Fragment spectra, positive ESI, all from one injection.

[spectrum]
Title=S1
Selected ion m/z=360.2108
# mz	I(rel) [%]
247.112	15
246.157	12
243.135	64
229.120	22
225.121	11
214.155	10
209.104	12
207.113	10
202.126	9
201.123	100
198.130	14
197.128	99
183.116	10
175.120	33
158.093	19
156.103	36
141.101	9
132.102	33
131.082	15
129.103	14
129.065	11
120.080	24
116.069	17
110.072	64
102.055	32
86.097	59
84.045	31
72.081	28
Fragments with one fitting formula: 156.103 C8H14NO2+, 132.102 C6H14NO2+, 102.055 C4H8NO2+, 86.097 C5H12N+, 84.045 C4H6NO+, 72.081 C4H10N+. Possible markers: 86.097 (leucine or isoleucine immonium), 84.045 (glutamate or glutamine fragment). tR 2.7 min.

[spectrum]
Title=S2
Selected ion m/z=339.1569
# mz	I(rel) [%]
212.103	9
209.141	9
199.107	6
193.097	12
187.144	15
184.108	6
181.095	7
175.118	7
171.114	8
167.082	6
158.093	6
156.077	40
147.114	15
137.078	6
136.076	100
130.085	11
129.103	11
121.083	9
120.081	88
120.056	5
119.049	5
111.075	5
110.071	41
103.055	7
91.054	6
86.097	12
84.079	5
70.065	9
Fragments with one fitting formula: 167.082 C8H11N2O2+, 158.093 C6H12N3O2+, 156.077 C6H10N3O2+, 110.071 C5H8N3+, 103.055 C8H7+, 91.054 C7H7+, 86.097 C5H12N+, 70.065 C4H8N+. Possible markers: 110.071 (histidine immonium). Formula candidates: C17H19N6O2+ (score 0.15, explains 84%). tR 2.6 min.

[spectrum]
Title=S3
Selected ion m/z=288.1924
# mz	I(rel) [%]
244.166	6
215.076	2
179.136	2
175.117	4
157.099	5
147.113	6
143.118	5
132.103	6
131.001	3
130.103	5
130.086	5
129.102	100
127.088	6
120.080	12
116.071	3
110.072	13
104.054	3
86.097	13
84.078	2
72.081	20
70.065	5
Likely formula C13H25N3O4 ([M+H]+, ion C13H26N3O4+). A better scan would help confirm this. Confidence 0.93. tR 2.5 min.
Structure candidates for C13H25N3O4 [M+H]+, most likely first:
  Gly-Ile-Val, CCC(C)C(NC(=O)CN)C(=O)NC(C(=O)O)C(C)C: 7%
  Gly-Val-Ile, CCC(C)C(NC(=O)C(NC(=O)CN)C(C)C)C(=O)O: 5%
  other: 88%
Annotated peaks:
  70.065 C4H8N+
  72.081 C4H10N+
  86.097 C5H12N+
  110.072 C5H8N3+ (loss of C8H18O4)
  130.086 C6H12NO2+ (loss of C7H14N2O2)
  132.103 C6H14NO2+ (loss of C7H12N2O2)
  143.118 C7H15N2O+ (loss of C6H11NO3)
  147.113 C6H15N2O2+ (loss of C7H11NO2)
  244.166 C11H22N3O3+ (loss of C2H4O)

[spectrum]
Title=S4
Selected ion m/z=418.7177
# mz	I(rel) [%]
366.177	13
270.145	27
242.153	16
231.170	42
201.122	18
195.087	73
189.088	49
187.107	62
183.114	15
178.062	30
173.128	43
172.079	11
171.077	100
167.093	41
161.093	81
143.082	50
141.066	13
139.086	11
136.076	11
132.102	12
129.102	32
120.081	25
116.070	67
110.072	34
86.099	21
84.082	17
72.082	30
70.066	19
Fragments with one fitting formula: 171.077 C7H11N2O3+, 143.082 C6H11N2O2+, 141.066 C6H9N2O2+, 132.102 C6H14NO2+, 116.070 C5H10NO2+, 84.082 C5H10N+. Possible markers: 84.082 (lysine or pipecolate immonium). tR 2.6 min.

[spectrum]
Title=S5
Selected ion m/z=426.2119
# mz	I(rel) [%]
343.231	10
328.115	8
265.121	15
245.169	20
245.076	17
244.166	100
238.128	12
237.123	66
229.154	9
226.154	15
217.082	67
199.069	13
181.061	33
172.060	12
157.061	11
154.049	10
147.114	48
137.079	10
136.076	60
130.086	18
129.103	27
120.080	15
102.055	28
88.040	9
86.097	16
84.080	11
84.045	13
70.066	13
Fragments with one fitting formula: 157.061 C6H9N2O3+, 147.114 C6H15N2O2+, 102.055 C4H8NO2+. tR 2.5 min.

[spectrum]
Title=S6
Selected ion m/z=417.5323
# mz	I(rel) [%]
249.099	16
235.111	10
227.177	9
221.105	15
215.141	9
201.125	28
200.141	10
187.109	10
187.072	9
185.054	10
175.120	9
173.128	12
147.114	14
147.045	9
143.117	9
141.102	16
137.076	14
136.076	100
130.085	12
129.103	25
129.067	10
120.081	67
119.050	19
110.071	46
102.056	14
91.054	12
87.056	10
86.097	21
Fragments with one fitting formula: 141.102 C7H13N2O+, 110.071 C5H8N3+, 102.056 C4H8NO2+, 91.054 C7H7+, 87.056 C3H7N2O+. Possible markers: 110.071 (histidine immonium). tR 2.7 min.

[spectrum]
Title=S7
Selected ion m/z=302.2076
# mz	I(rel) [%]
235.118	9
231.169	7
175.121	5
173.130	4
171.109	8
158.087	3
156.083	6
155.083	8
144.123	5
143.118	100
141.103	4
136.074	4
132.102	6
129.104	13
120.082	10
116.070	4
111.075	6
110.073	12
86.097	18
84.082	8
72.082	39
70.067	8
Likely formula C14H27N3O4 ([M+H]+, ion C14H28N3O4+). A better scan would help confirm this. Confidence 0.92. tR 2.5 min.
Structure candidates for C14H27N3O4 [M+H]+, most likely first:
  Ala-Leu-Val, CC(C)CC(NC(=O)C(C)N)C(=O)NC(C(=O)O)C(C)C: 11%
  Ala-Ile-Val, CCC(C)C(NC(=O)C(C)N)C(=O)NC(C(=O)O)C(C)C: 10%
  Leu-Ala-Val, CC(C)CC(N)C(=O)NC(C)C(=O)NC(C(=O)O)C(C)C: 3%
  other: 76%
Annotated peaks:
  86.097 C5H12N+
  132.102 C6H14NO2+ (loss of C8H14N2O2)
  141.103 C7H13N2O+ (loss of C7H15NO3)
  143.118 C7H15N2O+ (loss of C7H13NO3)
  155.083 C7H11N2O2+ (loss of C7H17NO2)
  173.130 C8H17N2O2+ (loss of C6H11NO2)

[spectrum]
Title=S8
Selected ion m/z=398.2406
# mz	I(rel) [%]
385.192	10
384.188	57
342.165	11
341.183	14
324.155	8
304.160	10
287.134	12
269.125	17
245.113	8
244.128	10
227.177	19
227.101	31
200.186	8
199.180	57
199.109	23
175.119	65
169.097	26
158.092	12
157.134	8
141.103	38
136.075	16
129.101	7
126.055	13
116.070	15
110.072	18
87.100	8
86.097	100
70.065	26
Fragments with one fitting formula: 158.092 C6H12N3O2+, 157.134 C8H17N2O+, 141.103 C7H13N2O+, 126.055 C6H8NO2+, 86.097 C5H12N+, 70.065 C4H8N+. Possible markers: 86.097 (leucine or isoleucine immonium), 70.065 (proline immonium). tR 2.7 min.

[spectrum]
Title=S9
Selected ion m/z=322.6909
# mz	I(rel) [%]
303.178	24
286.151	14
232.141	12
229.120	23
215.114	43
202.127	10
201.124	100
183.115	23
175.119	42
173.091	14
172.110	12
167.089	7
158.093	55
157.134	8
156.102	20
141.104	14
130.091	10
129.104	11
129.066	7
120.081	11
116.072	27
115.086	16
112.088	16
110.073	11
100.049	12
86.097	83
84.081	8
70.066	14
Fragments with one fitting formula: 115.086 C5H11N2O+, 86.097 C5H12N+, 84.081 C5H10N+, 70.066 C4H8N+. Possible markers: 86.097 (leucine or isoleucine immonium). tR 2.7 min.

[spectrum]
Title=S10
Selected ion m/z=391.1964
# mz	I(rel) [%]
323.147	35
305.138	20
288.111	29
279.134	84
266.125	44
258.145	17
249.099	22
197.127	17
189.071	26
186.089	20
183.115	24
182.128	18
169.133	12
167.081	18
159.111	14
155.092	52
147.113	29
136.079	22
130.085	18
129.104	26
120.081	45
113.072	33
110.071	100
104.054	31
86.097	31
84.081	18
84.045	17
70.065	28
Fragments with one fitting formula: 147.113 C6H15N2O2+, 110.071 C5H8N3+, 86.097 C5H12N+, 84.081 C5H10N+, 84.045 C4H6NO+, 70.065 C4H8N+. Possible markers: 110.071 (histidine immonium), 86.097 (leucine or isoleucine immonium), 84.081 (lysine or pipecolate immonium). tR 2.7 min.

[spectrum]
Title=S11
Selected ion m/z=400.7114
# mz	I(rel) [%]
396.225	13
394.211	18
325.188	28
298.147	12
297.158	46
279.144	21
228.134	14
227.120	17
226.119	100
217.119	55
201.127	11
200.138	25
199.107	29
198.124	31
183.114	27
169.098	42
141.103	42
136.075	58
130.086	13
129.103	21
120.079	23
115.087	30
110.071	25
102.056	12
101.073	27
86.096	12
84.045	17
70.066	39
Fragments with one fitting formula: 141.103 C7H13N2O+, 130.086 C6H12NO2+, 115.087 C5H11N2O+, 110.071 C5H8N3+, 86.096 C5H12N+, 70.066 C4H8N+. Possible markers: 110.071 (histidine immonium), 70.066 (proline immonium). tR 2.5 min.

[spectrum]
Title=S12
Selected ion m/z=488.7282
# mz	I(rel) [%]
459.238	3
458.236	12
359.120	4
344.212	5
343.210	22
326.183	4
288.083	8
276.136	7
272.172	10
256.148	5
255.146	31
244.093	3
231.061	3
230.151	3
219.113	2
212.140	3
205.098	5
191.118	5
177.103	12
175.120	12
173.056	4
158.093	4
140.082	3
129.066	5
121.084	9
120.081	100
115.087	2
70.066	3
Fragments with one fitting formula: 129.066 C5H9N2O2+. tR 2.5 min.

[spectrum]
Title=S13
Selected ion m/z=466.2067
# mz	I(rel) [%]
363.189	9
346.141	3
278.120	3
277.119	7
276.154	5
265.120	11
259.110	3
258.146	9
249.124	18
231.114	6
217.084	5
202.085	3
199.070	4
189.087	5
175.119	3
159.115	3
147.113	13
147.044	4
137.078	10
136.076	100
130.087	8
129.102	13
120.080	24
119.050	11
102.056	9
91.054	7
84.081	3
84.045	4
Fragments with one fitting formula: 147.113 C6H15N2O2+, 130.087 C6H12NO2+, 102.056 C4H8NO2+, 91.054 C7H7+. tR 2.6 min.

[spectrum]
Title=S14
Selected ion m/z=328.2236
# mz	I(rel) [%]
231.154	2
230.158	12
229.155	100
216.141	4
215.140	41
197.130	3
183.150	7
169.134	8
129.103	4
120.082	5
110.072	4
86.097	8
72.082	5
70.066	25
[M+H]+ of C16H29N3O4; a weak lead is CCC(C)C(NC(=O)C1CCCN1C(=O)C(N)C(C)C)C(=O)O or something close to it. Confidence 0.52. tR 2.6 min.
Structure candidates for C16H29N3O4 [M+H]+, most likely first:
  CCC(C)C(NC(=O)C1CCCN1C(=O)C(N)C(C)C)C(=O)O: 32%
  Diprotin B, CC(C)CC(NC(=O)C1CCCN1C(=O)C(N)C(C)C)C(=O)O: 21%
  Ile-Pro-Val, CCC(C)C(N)C(=O)N1CCCC1C(=O)NC(C(=O)O)C(C)C: 4%
  other: 43%
Annotated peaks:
  70.066 C4H8N+
  86.097 C5H12N+
  110.072 C5H8N3+
  169.134 C9H17N2O+ (loss of C7H13NO3)
  183.150 C10H19N2O+ (loss of C6H11NO3)
  215.140 C10H19N2O3+ (loss of C6H11NO)
  229.155 C11H21N2O3+ (loss of C5H9NO)

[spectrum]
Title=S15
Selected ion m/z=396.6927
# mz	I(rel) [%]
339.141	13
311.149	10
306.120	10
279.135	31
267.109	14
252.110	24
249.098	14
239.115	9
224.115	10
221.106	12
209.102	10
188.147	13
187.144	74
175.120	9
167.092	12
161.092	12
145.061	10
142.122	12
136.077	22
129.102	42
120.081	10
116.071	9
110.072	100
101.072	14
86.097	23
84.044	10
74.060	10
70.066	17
Fragments with one fitting formula: 167.092 C6H15O5+, 161.092 C6H13N2O3+, 145.061 C5H9N2O3+, 116.071 C5H10NO2+, 110.072 C5H8N3+, 101.072 C4H9N2O+, 86.097 C5H12N+, 84.044 C4H6NO+, 74.060 C3H8NO+, 70.066 C4H8N+. Possible markers: 110.072 (histidine immonium), 86.097 (leucine or isoleucine immonium), 70.066 (proline immonium). tR 2.6 min.

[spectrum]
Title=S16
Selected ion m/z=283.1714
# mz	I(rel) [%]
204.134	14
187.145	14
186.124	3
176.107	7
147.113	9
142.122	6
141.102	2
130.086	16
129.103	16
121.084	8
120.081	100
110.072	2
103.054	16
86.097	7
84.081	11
Fragments with one fitting formula: 103.054 C8H7+. tR 2.7 min.

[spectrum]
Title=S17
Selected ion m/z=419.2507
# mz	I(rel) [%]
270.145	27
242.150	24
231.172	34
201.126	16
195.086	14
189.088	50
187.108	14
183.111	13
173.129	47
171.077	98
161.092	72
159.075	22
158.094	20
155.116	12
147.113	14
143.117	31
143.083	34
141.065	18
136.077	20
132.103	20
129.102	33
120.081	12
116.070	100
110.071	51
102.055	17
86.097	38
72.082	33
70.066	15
[M+H]+ of C18H34N4O7; a weak lead is CC(C)CC(NC(=O)C(NC(=O)C(NC(=O)C(N)CO)C(C)O)C(C)C)C(=O)O or something close to it. Confidence 0.51. tR 2.6 min.
Structure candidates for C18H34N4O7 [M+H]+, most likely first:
  CC(C)CC(NC(=O)C(NC(=O)C(NC(=O)C(N)CO)C(C)O)C(C)C)C(=O)O: 22%
  CCC(C)C(NC(=O)C(NC(=O)C(NC(=O)C(N)CO)C(C)O)C(C)C)C(=O)O (in silico): 4%
  other: 74%
Annotated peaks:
  72.082 C4H10N+
  86.097 C5H12N+
  102.055 C4H8NO2+
  110.071 C5H8N3+
  116.070 C5H10NO2+
  147.113 C6H15N2O2+
  161.092 C6H13N2O3+
  171.077 C7H11N2O3+
  173.129 C8H17N2O2+
  187.108 C8H15N2O3+
  189.088 C7H13N2O4+
  195.086 C7H15O6+
  201.126 C12H15N3+•
  242.150 C11H20N3O3+ (loss of C7H15NO4)
  270.145 C12H20N3O4+ (loss of C6H15NO3)

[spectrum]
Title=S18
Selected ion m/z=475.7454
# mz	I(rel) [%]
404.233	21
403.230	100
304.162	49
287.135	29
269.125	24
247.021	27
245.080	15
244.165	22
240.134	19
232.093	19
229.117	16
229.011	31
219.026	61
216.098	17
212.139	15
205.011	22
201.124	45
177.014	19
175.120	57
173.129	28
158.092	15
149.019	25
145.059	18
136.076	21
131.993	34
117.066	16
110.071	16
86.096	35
Fragments with one fitting formula: 173.129 C8H17N2O2+, 117.066 C4H9N2O2+, 110.071 C5H8N3+, 86.096 C5H12N+. Possible markers: 110.071 (histidine immonium), 86.096 (leucine or isoleucine immonium). tR 2.7 min.

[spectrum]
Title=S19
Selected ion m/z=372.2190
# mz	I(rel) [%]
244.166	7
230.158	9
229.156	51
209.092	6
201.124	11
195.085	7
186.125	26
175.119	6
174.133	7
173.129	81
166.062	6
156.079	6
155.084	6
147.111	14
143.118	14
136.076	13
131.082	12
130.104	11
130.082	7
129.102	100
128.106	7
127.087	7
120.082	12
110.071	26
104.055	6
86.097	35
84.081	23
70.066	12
Fragments with one fitting formula: 143.118 C7H15N2O+, 131.082 C5H11N2O2+, 127.087 C6H11N2O+, 110.071 C5H8N3+, 86.097 C5H12N+, 84.081 C5H10N+. Possible markers: 110.071 (histidine immonium), 86.097 (leucine or isoleucine immonium), 84.081 (lysine or pipecolate immonium). tR 2.7 min.

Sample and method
Organism: Mus musculus
Instrument: impact
Study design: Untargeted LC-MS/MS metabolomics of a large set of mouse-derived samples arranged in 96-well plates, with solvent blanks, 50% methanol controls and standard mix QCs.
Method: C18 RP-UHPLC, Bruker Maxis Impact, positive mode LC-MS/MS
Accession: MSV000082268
